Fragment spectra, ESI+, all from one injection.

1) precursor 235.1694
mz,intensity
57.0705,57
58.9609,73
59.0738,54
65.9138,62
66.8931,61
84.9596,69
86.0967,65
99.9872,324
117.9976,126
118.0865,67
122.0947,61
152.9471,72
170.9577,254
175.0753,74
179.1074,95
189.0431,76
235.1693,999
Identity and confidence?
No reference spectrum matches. No confident formula. Losses from the precursor: C4H8 to 179.1074. Eluted at 1.9 min.

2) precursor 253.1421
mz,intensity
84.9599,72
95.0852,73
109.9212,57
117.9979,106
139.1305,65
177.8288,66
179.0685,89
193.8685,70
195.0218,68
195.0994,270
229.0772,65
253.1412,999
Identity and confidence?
Tentative composition C12H22NaO4+. This scan alone may not settle the call. Eluted at 1.9 min.

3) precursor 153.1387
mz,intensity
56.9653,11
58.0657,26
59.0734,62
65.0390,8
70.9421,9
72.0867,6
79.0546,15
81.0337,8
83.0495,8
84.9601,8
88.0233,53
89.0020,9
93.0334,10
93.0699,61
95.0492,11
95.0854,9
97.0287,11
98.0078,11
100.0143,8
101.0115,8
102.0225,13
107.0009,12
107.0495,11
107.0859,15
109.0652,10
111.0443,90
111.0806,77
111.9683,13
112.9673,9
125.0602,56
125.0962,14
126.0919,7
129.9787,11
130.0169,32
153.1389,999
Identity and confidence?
Tentative composition C9H17N2+. Eluted at 2.0 min.

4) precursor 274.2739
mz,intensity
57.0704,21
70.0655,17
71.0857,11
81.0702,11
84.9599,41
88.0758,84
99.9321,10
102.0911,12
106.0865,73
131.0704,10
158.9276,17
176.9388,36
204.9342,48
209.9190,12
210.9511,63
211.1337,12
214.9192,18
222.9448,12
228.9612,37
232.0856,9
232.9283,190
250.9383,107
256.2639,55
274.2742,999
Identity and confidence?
Tentative composition C16H36NO2+. The call may need more than this one scan. Eluted at 2.0 min.

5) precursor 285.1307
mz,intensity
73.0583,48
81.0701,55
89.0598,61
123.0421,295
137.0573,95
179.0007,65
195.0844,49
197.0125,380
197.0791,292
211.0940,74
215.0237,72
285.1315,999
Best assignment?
Tentative composition C12H22NaO6+. (p = 0.51). Eluted at 2.0 min.
Assigned peaks: m/z 285.1315 C12H22NaO6+ (precursor); m/z 211.0940 C9H16NaO4+; m/z 197.0791 C8H14NaO4+; m/z 137.0573 C6H10NaO2+; m/z 123.0421 C5H8NaO2+; m/z 89.0598 C4H9O2+; m/z 81.0701 C6H9+

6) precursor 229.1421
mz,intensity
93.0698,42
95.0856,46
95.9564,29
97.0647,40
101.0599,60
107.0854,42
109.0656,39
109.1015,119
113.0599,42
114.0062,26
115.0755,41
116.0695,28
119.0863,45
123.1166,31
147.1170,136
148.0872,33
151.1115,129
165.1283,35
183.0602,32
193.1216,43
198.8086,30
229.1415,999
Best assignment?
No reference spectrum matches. No confident formula. Losses from the precursor: 2 H2O to 193.1216. Eluted at 2.0 min.

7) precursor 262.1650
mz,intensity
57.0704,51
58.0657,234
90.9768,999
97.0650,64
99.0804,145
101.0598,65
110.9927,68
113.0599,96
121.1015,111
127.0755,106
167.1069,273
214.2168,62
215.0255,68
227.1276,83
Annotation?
Tentative composition C12H24NO5+. This scan alone may not settle the call. Eluted at 2.1 min.

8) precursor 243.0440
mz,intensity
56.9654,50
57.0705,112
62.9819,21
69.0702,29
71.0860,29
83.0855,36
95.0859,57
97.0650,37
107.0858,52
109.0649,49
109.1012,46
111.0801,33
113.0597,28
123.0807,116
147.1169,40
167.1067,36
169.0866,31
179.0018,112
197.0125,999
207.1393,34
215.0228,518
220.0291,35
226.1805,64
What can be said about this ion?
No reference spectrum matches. No confident formula. Eluted at 2.1 min.

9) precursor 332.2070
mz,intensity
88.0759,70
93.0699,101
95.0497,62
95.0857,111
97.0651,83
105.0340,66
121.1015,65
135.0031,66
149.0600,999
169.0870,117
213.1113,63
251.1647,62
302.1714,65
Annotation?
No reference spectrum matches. Formula candidates: C16H30NO6+, score 0.80. If C16H30NO6+: main product ions: 251.1647 C15H23O3+, 213.1113 C11H17O4+, 169.0870 C9H13O3+, 149.0600 C9H9O2+, 121.1015 C9H13+, 105.0340 C7H5O+, 97.0651 C6H9O+, 95.0857 C7H11+, 95.0497 C6H7O+, 93.0699 C7H9+, 88.0759 C4H10NO+. Eluted at 2.1 min.

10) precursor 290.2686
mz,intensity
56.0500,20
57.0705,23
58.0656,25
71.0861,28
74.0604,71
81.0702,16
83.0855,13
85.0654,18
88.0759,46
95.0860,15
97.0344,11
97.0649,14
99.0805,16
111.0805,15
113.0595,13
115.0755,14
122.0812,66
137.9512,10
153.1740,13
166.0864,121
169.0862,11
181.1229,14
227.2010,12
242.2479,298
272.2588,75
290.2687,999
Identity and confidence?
Likely formula C16H35NO3 ([M+H]+, ion C16H36NO3+). Class: Organonitrogen compounds. (p = 0.84). Eluted at 2.1 min.
Assigned peaks: m/z 290.2687 C16H36NO3+ (precursor); m/z 272.2588 C16H34NO2+; m/z 242.2479 C15H32NO+; m/z 227.2010 C14H27O2+; m/z 122.0812 C4H12NO3+; m/z 115.0755 C6H11O2+; m/z 113.0595 C6H9O2+; m/z 111.0805 C7H11O+; m/z 99.0805 C6H11O+; m/z 97.0649 C6H9O+; m/z 95.0860 C7H11+; m/z 88.0759 C4H10NO+; m/z 85.0654 C5H9O+; m/z 83.0855 C6H11+; m/z 81.0702 C6H9+; m/z 74.0604 C3H8NO+; m/z 71.0861 C5H11+; m/z 58.0656 C3H8N+; m/z 57.0705 C4H9+; m/z 56.0500 C3H6N+
Candidates for C16H35NO3 [M+H]+, with the chance of each: N,N-bis(2-hydroxyethyl)dodecan-1-amine oxide, CCCCCCCCCCCC[N+]([O-])(CCO)CCO 29%; something else 71%

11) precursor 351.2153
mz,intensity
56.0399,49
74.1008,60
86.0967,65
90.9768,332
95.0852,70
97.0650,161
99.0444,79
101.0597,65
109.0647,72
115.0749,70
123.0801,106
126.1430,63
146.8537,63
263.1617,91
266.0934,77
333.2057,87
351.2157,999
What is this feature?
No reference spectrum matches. No confident formula. Losses from the precursor: H2O to 333.2057. Eluted at 2.1 min.

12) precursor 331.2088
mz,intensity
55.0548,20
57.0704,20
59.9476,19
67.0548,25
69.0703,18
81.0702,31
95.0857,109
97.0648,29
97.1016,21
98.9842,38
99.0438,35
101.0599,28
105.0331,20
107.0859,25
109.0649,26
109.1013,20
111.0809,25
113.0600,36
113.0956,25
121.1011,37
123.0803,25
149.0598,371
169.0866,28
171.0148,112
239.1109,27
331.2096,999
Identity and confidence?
Tentative composition C15H32NaO6+. Another ion of the same compound would help confirm this. Eluted at 2.1 min.

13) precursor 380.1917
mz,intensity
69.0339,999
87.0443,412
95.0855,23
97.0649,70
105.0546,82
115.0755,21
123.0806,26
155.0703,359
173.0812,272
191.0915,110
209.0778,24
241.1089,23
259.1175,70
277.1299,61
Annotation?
[M+NH4]+ of C16H26O9, probably CC(O)CC(=O)OC(C)CC(=O)OC(C)CC(=O)OC(C)CC(=O)O. (p = 0.78). Eluted at 2.1 min.
Assigned peaks: m/z 277.1299 C12H21O7+; m/z 259.1175 C12H19O6+; m/z 191.0915 C8H15O5+; m/z 173.0812 C8H13O4+; m/z 155.0703 C8H11O3+; m/z 105.0546 C4H9O3+; m/z 97.0649 C6H9O+; m/z 87.0443 C4H7O2+; m/z 69.0339 C4H5O+
Candidates for C16H26O9 [M+NH4]+, with the chance of each: CC(O)CC(=O)OC(C)CC(=O)OC(C)CC(=O)OC(C)CC(=O)O 78%; something else 22%

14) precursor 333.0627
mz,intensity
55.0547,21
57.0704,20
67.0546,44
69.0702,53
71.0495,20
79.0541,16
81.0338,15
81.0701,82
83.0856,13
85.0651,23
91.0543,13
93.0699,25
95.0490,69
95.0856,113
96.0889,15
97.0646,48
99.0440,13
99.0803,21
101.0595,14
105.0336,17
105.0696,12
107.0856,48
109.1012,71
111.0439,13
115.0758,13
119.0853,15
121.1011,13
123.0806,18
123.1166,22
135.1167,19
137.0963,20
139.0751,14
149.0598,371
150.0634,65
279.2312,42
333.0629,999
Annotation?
[M+Na]+ of C12H14N4O4S, probably Sulfadimethoxine, COc1cc(NS(=O)(=O)c2ccc(N)cc2)nc(OC)n1. Class: Benzene and substituted derivatives. Another ion of the same compound would help confirm this. (p = 0.74). Eluted at 2.2 min.
Assigned peaks: m/z 333.0629 C12H14N4NaO4S+ (precursor); m/z 149.0598 C9H9O2+; m/z 137.0963 C9H13O+; m/z 123.0806 C8H11O+; m/z 109.1012 C8H13+; m/z 107.0856 C8H11+; m/z 105.0336 C7H5O+; m/z 99.0803 C6H11O+; m/z 97.0646 C6H9O+; m/z 95.0856 C7H11+; m/z 95.0490 C6H7O+; m/z 93.0699 C7H9+; m/z 85.0651 C5H9O+; m/z 81.0701 C6H9+; m/z 81.0338 C5H5O+; m/z 79.0541 C6H7+; m/z 71.0495 C4H7O+; m/z 69.0702 C5H9+; m/z 67.0546 C5H7+; m/z 57.0704 C4H9+; m/z 55.0547 C4H7+

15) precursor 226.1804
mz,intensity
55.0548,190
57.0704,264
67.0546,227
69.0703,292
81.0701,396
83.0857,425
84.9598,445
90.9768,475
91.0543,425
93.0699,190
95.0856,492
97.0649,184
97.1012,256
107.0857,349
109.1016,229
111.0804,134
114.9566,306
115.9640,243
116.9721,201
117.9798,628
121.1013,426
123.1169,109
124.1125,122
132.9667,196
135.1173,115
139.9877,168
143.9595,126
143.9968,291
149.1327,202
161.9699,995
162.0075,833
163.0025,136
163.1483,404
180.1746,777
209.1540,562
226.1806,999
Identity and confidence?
Ion formula C13H24NO2+; adduct and structure open. This scan alone may not settle the call. (p = 0.98). Eluted at 2.2 min.
Assigned peaks: m/z 226.1806 C13H24NO2+ (precursor); m/z 209.1540 C13H21O2+; m/z 180.1746 C12H22N+; m/z 163.1483 C12H19+; m/z 149.1327 C11H17+; m/z 135.1173 C10H15+; m/z 124.1125 C8H14N+; m/z 123.1169 C9H15+; m/z 121.1013 C9H13+; m/z 111.0804 C7H11O+; m/z 109.1016 C8H13+; m/z 107.0857 C8H11+; m/z 97.1012 C7H13+; m/z 97.0649 C6H9O+; m/z 95.0856 C7H11+; m/z 93.0699 C7H9+; m/z 91.0543 C7H7+; m/z 83.0857 C6H11+; m/z 81.0701 C6H9+; m/z 69.0703 C5H9+; m/z 67.0546 C5H7+; m/z 57.0704 C4H9+; m/z 55.0548 C4H7+
Candidates, with the chance of each: 13-amino-13-oxotridecanoic acid, NC(=O)CCCCCCCCCCCC(=O)O as [M+H-H2O]+ (in silico) 8%; azacyclotetradecane-2,14-dione, O=C1CCCCCCCCCCCC(=O)N1 as [M+H]+ 3%; 12-(methylamino)-12-oxododecanoic acid, CNC(=O)CCCCCCCCCCC(=O)O as [M+H-H2O]+ 3%; something else 86%

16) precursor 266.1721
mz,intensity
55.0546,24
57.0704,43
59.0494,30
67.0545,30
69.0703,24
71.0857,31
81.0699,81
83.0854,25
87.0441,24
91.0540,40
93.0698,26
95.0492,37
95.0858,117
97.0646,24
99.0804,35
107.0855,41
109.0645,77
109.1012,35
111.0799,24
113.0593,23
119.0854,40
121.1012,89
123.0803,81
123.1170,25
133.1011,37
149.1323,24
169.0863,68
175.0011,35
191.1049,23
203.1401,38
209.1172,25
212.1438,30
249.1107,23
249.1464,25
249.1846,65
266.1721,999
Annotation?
Likely formula C13H25NO3 ([M+Na]+, ion C13H25NNaO3+). Another ion of the same compound would help confirm this. (p = 0.88). Eluted at 2.2 min.
Assigned peaks: m/z 266.1721 C13H25NNaO3+ (precursor); m/z 249.1464 C13H22NaO3+; m/z 203.1401 C12H20NaO+; m/z 191.1049 C10H16NaO2+; m/z 169.0863 C9H13O3+; m/z 149.1323 C11H17+; m/z 133.1011 C10H13+; m/z 123.1170 C9H15+; m/z 123.0803 C8H11O+; m/z 121.1012 C9H13+; m/z 119.0854 C9H11+; m/z 113.0593 C6H9O2+; m/z 111.0799 C7H11O+; m/z 109.1012 C8H13+; m/z 109.0645 C7H9O+; m/z 107.0855 C8H11+; m/z 99.0804 C6H11O+; m/z 97.0646 C6H9O+; m/z 95.0858 C7H11+; m/z 95.0492 C6H7O+; m/z 93.0698 C7H9+; m/z 91.0540 C7H7+; m/z 87.0441 C4H7O2+; m/z 83.0854 C6H11+; m/z 81.0699 C6H9+; m/z 71.0857 C5H11+; m/z 69.0703 C5H9+; m/z 67.0545 C5H7+; m/z 59.0494 C3H7O+; m/z 57.0704 C4H9+; m/z 55.0546 C4H7+
